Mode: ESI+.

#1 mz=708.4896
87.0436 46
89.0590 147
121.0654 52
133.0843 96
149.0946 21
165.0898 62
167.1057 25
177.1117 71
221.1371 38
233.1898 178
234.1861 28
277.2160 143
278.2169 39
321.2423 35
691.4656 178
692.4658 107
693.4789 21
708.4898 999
[M+NH4]+ of C36H66O12; best candidate, uncertain: Octoxynol-11, CC(C)(C)CC(C)(C)c1ccc(OCCOCCOCCOCCOCCOCCOCCOCCOCCOCCOCCO)cc1. Elutes at 688 s.
Peaks:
- 87.0436 C4H7O2+
- 89.0590 C4H9O2+
- 121.0654 C8H9O+
- 133.0843 C6H13O3+
- 149.0946 C10H13O+
- 165.0898 C10H13O2+
- 167.1057 C10H15O2+
- 177.1117 C8H17O4+
- 221.1371 C10H21O5+
- 233.1898 C16H25O+
- 234.1861 C15H24NO+
- 277.2160 C18H29O2+
- 321.2423 C20H33O3+
- 691.4656 C36H67O12+ (NH3 lost)
- 708.4898 C36H70NO12+ precursor
Ranked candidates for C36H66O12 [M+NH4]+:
- Octoxynol-11, CC(C)(C)CC(C)(C)c1ccc(OCCOCCOCCOCCOCCOCCOCCOCCOCCOCCOCCO)cc1, p=0.50
- CCCCCCCCc1ccc(OCCOCCOCCOCCOCCOCCOCCOCCOCCOCCOCCO)cc1, p=0.11
- not listed, p=0.39

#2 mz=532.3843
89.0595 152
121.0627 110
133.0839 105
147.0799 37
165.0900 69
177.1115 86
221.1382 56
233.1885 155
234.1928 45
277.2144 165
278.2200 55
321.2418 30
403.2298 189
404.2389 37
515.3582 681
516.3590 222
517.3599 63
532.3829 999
Likely CC(C)(C)CC(C)(C)c1ccc(OCCOCCOCCOCCOCCOCCOCCO)cc1 (C28H50O8, [M+NH4]+). Likely class: Benzene and substituted derivatives. Elutes at 689 s.
Peaks:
- 147.0799 C10H11O+
- 165.0900 C10H13O2+
- 233.1885 C16H25O+ from *CCOc1ccc(C(C)(C)CC(C)(C)C)cc1
- 277.2144 C18H29O2+ from *CCOCCOc1ccc(C(C)(C)CC(C)(C)C)cc1
- 403.2298 C20H35O8+ from *c1ccc(OCCOCCOCCOCCOCCOCCOCCO)cc1
- 515.3582 C28H51O8+ (NH3 lost)
- 532.3829 C28H54NO8+ precursor
Ranked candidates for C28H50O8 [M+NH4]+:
- CC(C)(C)CC(C)(C)c1ccc(OCCOCCOCCOCCOCCOCCOCCO)cc1, p=0.76
- CCCCCC(C)(C)c1ccc(OCCOCCOCCOCCOCCOCCOCCO)cc1, p=0.04
- not listed, p=0.20

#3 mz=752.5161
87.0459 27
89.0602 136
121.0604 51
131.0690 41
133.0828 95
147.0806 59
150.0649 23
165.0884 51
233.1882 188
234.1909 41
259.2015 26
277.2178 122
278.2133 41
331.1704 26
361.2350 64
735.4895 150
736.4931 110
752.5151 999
Best ion formula, uncertain: C38H74NO13+. Elutes at 690 s.
Peaks:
- 89.0602 C4H9O2+
- 131.0690 C6H11O3+
- 147.0806 C10H11O+
- 233.1882 C16H25O+
- 277.2178 C18H29O2+
- 331.1704 C23H23O2+
- 361.2350 C22H33O4+
- 735.4895 C38H71O13+ (NH3 lost)
- 752.5151 C38H74NO13+ precursor
Ranked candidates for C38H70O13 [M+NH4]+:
- CC(C)(C)CC(C)(C)c1ccc(OCCOCCOCCOCCOCCOCCOCCOCCOCCOCCOCCOCCO)cc1, p=0.10
- CCCCCCCCc1ccc(OCCOCCOCCOCCOCCOCCOCCOCCOCCOCCOCCOCCO)cc1, p=0.09
- not listed, p=0.81

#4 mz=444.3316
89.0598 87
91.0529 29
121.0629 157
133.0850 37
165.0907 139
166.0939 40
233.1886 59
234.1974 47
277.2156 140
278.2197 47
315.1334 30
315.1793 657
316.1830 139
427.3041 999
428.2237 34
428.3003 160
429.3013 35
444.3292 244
Likely CC(C)(C)CC(C)(C)c1ccc(OCCOCCOCCOCCOCCO)cc1 (C24H42O6, [M+NH4]+). Likely class: Benzene and substituted derivatives. Elutes at 690 s.
Peaks:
- 121.0629 C8H9O+
- 165.0907 C10H13O2+
- 233.1886 C16H25O+ from *CCOc1ccc(C(C)(C)CC(C)(C)C)cc1
- 315.1793 C16H27O6+ from *c1ccc(OCCOCCOCCOCCOCCO)cc1
- 427.3041 C24H43O6+ (NH3 lost)
- 428.3003 C23H42NO6+ (CH4 lost)
- 444.3292 C24H46NO6+ precursor
Ranked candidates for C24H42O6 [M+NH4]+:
- CC(C)(C)CC(C)(C)c1ccc(OCCOCCOCCOCCOCCO)cc1, p=0.72
- CCCCCC(C)(C)c1ccc(OCCOCCOCCOCCOCCO)cc1, p=0.05
- not listed, p=0.23

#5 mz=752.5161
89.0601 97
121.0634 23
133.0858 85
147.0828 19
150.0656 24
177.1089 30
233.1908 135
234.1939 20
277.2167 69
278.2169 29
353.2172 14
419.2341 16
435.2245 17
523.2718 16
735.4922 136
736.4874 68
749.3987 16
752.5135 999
Best ion formula, uncertain: C38H74NO13+. Elutes at 691 s.
Peaks:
- 89.0601 C4H9O2+
- 121.0634 C8H9O+
- 133.0858 C6H13O3+
- 233.1908 C16H25O+
- 277.2167 C18H29O2+
- 353.2172 C16H33O8+
- 435.2245 C20H35O10+
- 523.2718 C24H43O12+
- 735.4922 C38H71O13+ (NH3 lost)
- 736.4874 C37H70NO13+ (CH4 lost)
- 752.5135 C38H74NO13+ precursor
Ranked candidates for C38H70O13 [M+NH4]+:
- CC(C)(C)CC(C)(C)c1ccc(OCCOCCOCCOCCOCCOCCOCCOCCOCCOCCOCCOCCO)cc1, p=0.15
- CCCCCCCCc1ccc(OCCOCCOCCOCCOCCOCCOCCOCCOCCOCCOCCOCCO)cc1, p=0.13
- not listed, p=0.72

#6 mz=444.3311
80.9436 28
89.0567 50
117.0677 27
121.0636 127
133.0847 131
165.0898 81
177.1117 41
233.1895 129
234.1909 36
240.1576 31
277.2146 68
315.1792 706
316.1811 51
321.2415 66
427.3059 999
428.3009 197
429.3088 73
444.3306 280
[M+NH4]+ of C24H42O6; a weak lead is CC(C)(C)CC(C)(C)c1ccc(OCCOCCOCCOCCOCCO)cc1 or something close to it. Elutes at 691 s.
Peaks:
- 121.0636 C8H9O+
- 165.0898 C10H13O2+
- 233.1895 C16H25O+
- 315.1792 C16H27O6+ (C8H19N lost)
- 427.3059 C24H43O6+ (NH3 lost)
- 428.3009 C23H42NO6+ (CH4 lost)
- 444.3306 C24H46NO6+ precursor
Ranked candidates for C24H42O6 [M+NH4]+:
- CC(C)(C)CC(C)(C)c1ccc(OCCOCCOCCOCCOCCO)cc1, p=0.41
- not listed, p=0.59

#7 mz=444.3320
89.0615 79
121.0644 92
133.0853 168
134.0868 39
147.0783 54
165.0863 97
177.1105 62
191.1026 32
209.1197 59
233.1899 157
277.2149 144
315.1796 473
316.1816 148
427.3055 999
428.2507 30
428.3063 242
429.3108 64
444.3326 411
Likely CC(C)(C)CC(C)(C)c1ccc(OCCOCCOCCOCCOCCO)cc1 (C24H42O6, [M+NH4]+). Likely class: Benzene and substituted derivatives. Elutes at 692 s.
Peaks:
- 121.0644 C8H9O+
- 233.1899 C16H25O+ from *CCOc1ccc(C(C)(C)CC(C)(C)C)cc1
- 315.1796 C16H27O6+ from *c1ccc(OCCOCCOCCOCCOCCO)cc1
- 427.3055 C24H43O6+ (NH3 lost)
- 444.3326 C24H46NO6+ precursor
Ranked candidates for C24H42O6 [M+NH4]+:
- CC(C)(C)CC(C)(C)c1ccc(OCCOCCOCCOCCOCCO)cc1, p=0.74
- CCCCCC(C)(C)c1ccc(OCCOCCOCCOCCOCCO)cc1, p=0.05
- not listed, p=0.21

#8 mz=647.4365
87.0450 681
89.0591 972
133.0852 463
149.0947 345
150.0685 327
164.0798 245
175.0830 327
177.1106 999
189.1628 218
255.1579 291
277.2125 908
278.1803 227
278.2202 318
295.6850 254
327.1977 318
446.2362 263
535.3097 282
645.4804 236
Best ion formula, uncertain: C34H63O11+. A better scan would help confirm this. Elutes at 694 s.
Peaks:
- 87.0450 C4H7O2+
- 89.0591 C4H9O2+
- 133.0852 C6H13O3+
- 149.0947 C10H13O+
- 177.1106 C8H17O4+
- 189.1628 C14H21+
- 255.1579 C14H23O4+
- 277.2125 C18H29O2+
- 327.1977 C14H31O8+
- 535.3097 C26H47O11+ (C8H16 lost)
Ranked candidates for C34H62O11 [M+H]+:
- Oxtoxynol-10, CC(C)(C)CC(C)(C)c1ccc(OCCOCCOCCOCCOCCOCCOCCOCCOCCOCCO)cc1, p=0.14
- CC(C)(C)c1ccc(OCCOCCOCCOCCOCCOCCOCCOCCOCCOCCO)c(C(C)(C)C)c1, p=0.10
- CCCCOCCOCCOCCOCCOCCOCCOCCOCCOCCOCC(CCCC)Oc1ccccc1, p=0.03
- CCCCCCCCc1ccc(OCCOCCOCCOCCOCCOCCOCCOCCOCCOCCO)cc1, p=0.03
- CCCCCCCCc1ccccc1OCCOCCOCCOCCOCCOCCOCCOCCOCCOCCO, p=0.03
- not listed, p=0.67

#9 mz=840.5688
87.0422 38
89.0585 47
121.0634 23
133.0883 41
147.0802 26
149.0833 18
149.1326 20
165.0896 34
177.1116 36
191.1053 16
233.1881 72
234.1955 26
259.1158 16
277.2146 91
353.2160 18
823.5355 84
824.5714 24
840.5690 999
The ion is C42H82NO15+. A better scan would help confirm this. Elutes at 695 s.
Peaks:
- 87.0422 C4H7O2+
- 89.0585 C4H9O2+
- 121.0634 C8H9O+
- 147.0802 C10H11O+
- 149.1326 C11H17+
- 165.0896 C10H13O2+
- 177.1116 C8H17O4+
- 191.1053 C12H15O2+
- 233.1881 C16H25O+
- 259.1158 C12H19O6+
- 277.2146 C18H29O2+
- 353.2160 C16H33O8+
- 823.5355 C42H79O15+ (NH3 lost)
- 840.5690 C42H82NO15+ precursor

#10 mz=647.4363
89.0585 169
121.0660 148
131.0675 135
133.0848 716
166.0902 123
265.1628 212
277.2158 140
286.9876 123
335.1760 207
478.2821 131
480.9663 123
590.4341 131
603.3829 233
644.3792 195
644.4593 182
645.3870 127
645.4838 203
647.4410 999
Best ion formula, uncertain: C34H63O11+. Elutes at 695 s.

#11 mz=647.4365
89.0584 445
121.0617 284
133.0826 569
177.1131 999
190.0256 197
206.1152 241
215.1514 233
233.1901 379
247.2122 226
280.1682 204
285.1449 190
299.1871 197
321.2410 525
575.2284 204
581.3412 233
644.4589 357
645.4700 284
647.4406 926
Best ion formula, uncertain: C34H63O11+. Elutes at 696 s.

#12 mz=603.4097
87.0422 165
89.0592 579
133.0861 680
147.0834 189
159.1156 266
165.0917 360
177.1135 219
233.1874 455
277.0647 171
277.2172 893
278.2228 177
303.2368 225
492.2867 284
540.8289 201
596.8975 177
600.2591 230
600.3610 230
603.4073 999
Best ion formula, uncertain: C32H59O10+. Elutes at 696 s.

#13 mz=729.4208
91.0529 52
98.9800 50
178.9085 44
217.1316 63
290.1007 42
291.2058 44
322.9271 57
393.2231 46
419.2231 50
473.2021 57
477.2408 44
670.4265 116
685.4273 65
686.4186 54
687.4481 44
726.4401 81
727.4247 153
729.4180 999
Best ion formula, uncertain: C36H66KO12+. Another ion of the same compound would help confirm this. Elutes at 697 s.

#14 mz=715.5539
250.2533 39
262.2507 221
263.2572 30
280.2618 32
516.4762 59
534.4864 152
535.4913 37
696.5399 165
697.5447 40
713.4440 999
Best ion formula, uncertain: C40H76NO9+. What was isolated is the M+1 isotope of that ion. Elutes at 697 s.

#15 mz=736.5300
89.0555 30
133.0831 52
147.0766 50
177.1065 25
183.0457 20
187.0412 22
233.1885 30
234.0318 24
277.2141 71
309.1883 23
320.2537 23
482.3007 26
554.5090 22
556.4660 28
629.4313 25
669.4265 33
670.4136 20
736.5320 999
A weak lead: HexCer 34:2;O3, C40H75NO9, [M+Na]+. Another ion of the same compound would help confirm this. Elutes at 698 s.
Peaks:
- 147.0766 C8H12NaO+
- 309.1883 C14H29O7+
- 320.2537 C18H35NNaO2+
- 554.5090 C34H68NO4+ (C6H7NaO5 lost)
- 556.4660 C34H63NNaO3+ (C6H12O6 lost)
- 736.5320 C40H75NNaO9+ precursor

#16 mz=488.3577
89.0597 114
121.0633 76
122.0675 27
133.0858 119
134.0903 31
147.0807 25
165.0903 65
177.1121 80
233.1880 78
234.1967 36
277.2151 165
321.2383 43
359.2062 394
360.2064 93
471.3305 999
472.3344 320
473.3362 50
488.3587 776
Likely CC(C)(C)CC(C)(C)c1ccc(OCCOCCOCCOCCOCCOCCO)cc1 (C26H46O7, [M+NH4]+). Likely class: Benzene and substituted derivatives. Elutes at 698 s.
Peaks:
- 121.0633 C8H9O+
- 165.0903 C10H13O2+
- 233.1880 C16H25O+ from *CCOc1ccc(C(C)(C)CC(C)(C)C)cc1
- 359.2062 C18H31O7+ from *c1ccc(OCCOCCOCCOCCOCCOCCO)cc1
- 471.3305 C26H47O7+ (NH3 lost)
- 488.3587 C26H50NO7+ precursor
Ranked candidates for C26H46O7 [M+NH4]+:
- CC(C)(C)CC(C)(C)c1ccc(OCCOCCOCCOCCOCCOCCO)cc1, p=0.76
- not listed, p=0.24

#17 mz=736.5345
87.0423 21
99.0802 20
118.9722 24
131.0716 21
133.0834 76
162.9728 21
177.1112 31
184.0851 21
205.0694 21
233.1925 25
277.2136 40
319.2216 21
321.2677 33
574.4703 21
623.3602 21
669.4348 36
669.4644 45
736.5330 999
The ion is C40H75NNaO9+. Likely class: Sphingolipids. Another ion of the same compound would help confirm this. Elutes at 698 s.
Peaks:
- 87.0423 C4H7O2+
- 99.0802 C6H11O+
- 118.9722 C4NaO3+
- 319.2216 C18H32NaO3+
- 736.5330 C40H75NNaO9+ precursor

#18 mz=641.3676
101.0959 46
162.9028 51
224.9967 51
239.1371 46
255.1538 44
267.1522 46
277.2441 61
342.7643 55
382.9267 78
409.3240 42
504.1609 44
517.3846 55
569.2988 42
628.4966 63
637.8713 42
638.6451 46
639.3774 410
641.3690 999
Best ion formula, uncertain: C32H58KO10+. Another ion of the same compound would help confirm this. Elutes at 699 s.

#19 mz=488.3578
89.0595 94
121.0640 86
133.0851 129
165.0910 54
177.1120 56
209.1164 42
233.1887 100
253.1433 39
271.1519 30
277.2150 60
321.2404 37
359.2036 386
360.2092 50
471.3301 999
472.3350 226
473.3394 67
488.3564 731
Likely CC(C)(C)CC(C)(C)c1ccc(OCCOCCOCCOCCOCCOCCO)cc1 (C26H46O7, [M+NH4]+). Likely class: Benzene and substituted derivatives. Elutes at 699 s.
Peaks:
- 121.0640 C8H9O+
- 165.0910 C10H13O2+
- 209.1164 C12H17O3+
- 233.1887 C16H25O+ from *CCOc1ccc(C(C)(C)CC(C)(C)C)cc1
- 359.2036 C18H31O7+ from *c1ccc(OCCOCCOCCOCCOCCOCCO)cc1
- 471.3301 C26H47O7+ (NH3 lost)
- 488.3564 C26H50NO7+ precursor
Ranked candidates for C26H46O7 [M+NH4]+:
- CC(C)(C)CC(C)(C)c1ccc(OCCOCCOCCOCCOCCOCCO)cc1, p=0.77
- not listed, p=0.23

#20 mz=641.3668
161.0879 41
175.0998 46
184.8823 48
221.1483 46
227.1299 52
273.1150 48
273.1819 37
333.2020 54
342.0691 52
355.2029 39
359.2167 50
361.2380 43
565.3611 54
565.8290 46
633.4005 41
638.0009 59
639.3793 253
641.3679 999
Best ion formula, uncertain: C32H58KO10+. Another ion of the same compound would help confirm this. Elutes at 700 s.

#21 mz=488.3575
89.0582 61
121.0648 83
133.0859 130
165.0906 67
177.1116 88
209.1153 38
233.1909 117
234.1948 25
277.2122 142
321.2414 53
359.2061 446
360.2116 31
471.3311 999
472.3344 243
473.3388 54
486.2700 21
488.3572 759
Likely CC(C)(C)CC(C)(C)c1ccc(OCCOCCOCCOCCOCCOCCO)cc1 (C26H46O7, [M+NH4]+). Likely class: Benzene and substituted derivatives. Elutes at 701 s.
Peaks:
- 121.0648 C8H9O+
- 165.0906 C10H13O2+
- 233.1909 C16H25O+ from *CCOc1ccc(C(C)(C)CC(C)(C)C)cc1
- 359.2061 C18H31O7+ from *c1ccc(OCCOCCOCCOCCOCCOCCO)cc1
- 471.3311 C26H47O7+ (NH3 lost)
- 488.3572 C26H50NO7+ precursor
Ranked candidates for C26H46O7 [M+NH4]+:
- CC(C)(C)CC(C)(C)c1ccc(OCCOCCOCCOCCOCCOCCO)cc1, p=0.77
- not listed, p=0.23

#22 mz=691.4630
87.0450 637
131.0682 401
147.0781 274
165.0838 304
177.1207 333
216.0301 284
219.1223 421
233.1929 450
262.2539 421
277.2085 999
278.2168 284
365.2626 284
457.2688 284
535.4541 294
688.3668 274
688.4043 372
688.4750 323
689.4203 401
Best ion formula, uncertain: C36H67O12+. A better scan would help confirm this. Much of the strong signal is not assigned to this ion. Elutes at 702 s.

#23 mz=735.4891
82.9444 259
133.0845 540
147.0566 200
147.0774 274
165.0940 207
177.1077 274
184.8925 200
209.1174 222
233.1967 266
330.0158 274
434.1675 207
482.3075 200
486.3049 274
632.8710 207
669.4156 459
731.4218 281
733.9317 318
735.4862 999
Best ion formula, uncertain: C38H71O13+. A better scan would help confirm this. Much of the strong signal is not assigned to this ion. Elutes at 702 s.

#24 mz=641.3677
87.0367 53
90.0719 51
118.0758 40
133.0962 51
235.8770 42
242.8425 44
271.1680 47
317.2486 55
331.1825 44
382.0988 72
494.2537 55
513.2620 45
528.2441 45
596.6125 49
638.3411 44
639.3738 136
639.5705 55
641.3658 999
The ion is C32H58KO10+. Another ion of the same compound would help confirm this. Elutes at 702 s.

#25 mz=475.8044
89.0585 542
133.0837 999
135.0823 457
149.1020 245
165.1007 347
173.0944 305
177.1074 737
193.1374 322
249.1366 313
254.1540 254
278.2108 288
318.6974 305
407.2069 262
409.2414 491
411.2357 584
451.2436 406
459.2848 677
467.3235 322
Fragments with one fitting formula: 89.0585 C4H9O2+. Commonly read as 89.0585 (polyethylene glycol unit), though other structures fit. No formula scored well. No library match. Elutes at 703 s.

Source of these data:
Sample origin: Citrus sinensis
MS platform: maXis 4G
Study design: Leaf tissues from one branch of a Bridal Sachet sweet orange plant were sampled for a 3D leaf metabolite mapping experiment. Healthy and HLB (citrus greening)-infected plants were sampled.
Extract: ethanol (100%)
Material: leaf
Project: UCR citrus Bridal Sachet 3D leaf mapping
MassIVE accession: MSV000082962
